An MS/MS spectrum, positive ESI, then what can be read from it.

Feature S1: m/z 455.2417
m/z 105.0333 (I 15) C7H5O+
m/z 189.1261 (I 16) C13H17O+
m/z 209.1305 (I 18) C16H17+
m/z 213.1298 (I 16)
m/z 239.1404 (I 16) C17H19O+
m/z 269.1884 (I 45) C19H25O+
m/z 279.1724 (I 18) C20H23O+
m/z 287.2019 (I 20)
m/z 297.1809 (I 59)
m/z 315.1933 (I 100) C20H27O3+
Assignment: Likely formula C27H34O6 ([M+H]+, ion C27H35O6+). Estimated probability 0.83. Eluted at 155 s.

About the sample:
Organism: Euphorbia lathyris
Mass spectrometer: Maxis II q-TOF
Preparation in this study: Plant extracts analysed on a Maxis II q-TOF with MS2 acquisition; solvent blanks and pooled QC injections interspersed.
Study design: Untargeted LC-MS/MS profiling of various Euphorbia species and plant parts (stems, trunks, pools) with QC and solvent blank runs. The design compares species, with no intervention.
Data set: Various plant parts
Accession: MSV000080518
